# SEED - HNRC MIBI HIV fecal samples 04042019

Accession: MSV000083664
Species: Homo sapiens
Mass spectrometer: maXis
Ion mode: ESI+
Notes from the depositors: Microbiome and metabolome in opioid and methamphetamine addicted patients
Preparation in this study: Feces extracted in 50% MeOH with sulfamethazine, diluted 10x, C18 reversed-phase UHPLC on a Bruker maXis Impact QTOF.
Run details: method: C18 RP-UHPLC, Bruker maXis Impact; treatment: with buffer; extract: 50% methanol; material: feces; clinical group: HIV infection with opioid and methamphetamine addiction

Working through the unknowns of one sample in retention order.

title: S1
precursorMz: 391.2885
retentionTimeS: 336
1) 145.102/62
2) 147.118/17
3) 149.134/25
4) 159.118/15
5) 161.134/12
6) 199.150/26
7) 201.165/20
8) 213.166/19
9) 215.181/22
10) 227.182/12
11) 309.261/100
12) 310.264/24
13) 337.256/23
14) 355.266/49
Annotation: Mass differences fit 2 H2O to 355.266, 3 H2O to 337.256.

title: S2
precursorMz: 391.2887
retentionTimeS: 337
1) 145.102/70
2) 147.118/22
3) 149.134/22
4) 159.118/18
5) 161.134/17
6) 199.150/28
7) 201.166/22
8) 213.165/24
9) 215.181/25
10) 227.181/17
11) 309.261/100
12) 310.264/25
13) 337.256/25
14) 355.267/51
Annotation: Mass differences fit 2 H2O to 355.267, 3 H2O to 337.256.

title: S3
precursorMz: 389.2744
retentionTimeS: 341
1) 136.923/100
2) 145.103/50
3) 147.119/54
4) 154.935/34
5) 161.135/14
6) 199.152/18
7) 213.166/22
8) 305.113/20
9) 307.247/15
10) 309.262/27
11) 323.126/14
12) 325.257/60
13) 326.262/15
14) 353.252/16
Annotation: Mass differences fit 2 H2O to 353.252, CH2O2 + H2O to 325.257.

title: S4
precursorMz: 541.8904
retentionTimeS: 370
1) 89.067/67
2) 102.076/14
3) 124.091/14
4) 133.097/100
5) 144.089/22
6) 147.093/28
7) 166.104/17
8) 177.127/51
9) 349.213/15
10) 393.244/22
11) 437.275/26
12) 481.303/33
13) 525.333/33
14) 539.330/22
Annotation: By mass alone: 133.097 C5H13N2O2+.

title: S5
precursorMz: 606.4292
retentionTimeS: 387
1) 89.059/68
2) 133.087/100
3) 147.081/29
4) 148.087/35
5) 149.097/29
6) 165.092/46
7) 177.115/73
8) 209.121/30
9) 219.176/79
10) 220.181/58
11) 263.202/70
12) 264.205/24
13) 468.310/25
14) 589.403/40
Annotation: By mass alone: 148.087 C8H10N3+, 89.059 C4H9O2+. Commonly read as 89.059 (polyethylene glycol unit), though other structures fit.

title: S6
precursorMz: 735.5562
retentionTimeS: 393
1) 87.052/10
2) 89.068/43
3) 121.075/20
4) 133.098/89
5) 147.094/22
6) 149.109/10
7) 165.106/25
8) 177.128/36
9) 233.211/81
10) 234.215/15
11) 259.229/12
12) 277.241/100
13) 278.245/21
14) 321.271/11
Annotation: By mass alone: 121.075 C7H9N2+.

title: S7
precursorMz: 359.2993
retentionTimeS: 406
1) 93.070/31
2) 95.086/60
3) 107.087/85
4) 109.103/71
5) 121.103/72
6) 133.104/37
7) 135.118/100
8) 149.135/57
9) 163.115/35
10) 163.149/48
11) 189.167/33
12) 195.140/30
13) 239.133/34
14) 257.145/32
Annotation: By mass alone: 93.070 C7H9+.

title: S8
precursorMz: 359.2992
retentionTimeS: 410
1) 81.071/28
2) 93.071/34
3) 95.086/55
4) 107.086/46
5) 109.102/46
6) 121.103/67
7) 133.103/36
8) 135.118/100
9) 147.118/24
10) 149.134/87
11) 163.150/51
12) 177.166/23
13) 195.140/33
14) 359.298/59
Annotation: No annotation.

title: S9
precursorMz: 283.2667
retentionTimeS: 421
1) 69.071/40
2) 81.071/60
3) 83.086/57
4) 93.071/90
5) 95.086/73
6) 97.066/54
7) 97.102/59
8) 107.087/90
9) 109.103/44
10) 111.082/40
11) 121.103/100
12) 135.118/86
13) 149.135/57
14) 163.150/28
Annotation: By mass alone: 83.086 C6H11+.

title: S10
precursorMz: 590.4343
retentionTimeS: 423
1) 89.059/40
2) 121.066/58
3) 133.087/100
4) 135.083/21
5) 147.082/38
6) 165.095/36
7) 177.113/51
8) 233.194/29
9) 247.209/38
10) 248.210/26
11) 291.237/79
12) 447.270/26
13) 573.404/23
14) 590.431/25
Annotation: By mass alone: 89.059 C4H9O2+. Commonly read as 89.059 (polyethylene glycol unit), though other structures fit.

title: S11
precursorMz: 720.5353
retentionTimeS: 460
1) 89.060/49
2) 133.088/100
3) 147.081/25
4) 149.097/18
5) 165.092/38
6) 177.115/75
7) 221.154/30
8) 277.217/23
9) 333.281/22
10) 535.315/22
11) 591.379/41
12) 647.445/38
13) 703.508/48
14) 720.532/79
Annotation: Mass differences fit NH3 to 703.508.

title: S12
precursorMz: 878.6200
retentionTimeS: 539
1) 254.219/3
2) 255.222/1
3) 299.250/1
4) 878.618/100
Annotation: The ion is C46H88NO14+. A better scan would help confirm this.

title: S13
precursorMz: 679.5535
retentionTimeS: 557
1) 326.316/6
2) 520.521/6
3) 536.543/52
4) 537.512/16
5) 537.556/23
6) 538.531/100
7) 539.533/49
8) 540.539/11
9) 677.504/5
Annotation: Reads as inorganic or metal-containing ion.

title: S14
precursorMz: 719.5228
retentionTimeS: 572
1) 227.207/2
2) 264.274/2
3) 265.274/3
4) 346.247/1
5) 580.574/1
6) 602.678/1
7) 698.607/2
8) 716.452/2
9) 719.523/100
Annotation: The ion is C44H72NaO6+. This ion alone may not settle the call.

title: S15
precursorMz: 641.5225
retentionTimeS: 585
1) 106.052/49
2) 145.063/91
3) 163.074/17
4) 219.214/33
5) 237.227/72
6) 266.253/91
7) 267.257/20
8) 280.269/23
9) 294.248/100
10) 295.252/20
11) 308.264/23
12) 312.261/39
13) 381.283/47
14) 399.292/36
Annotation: Unassigned.
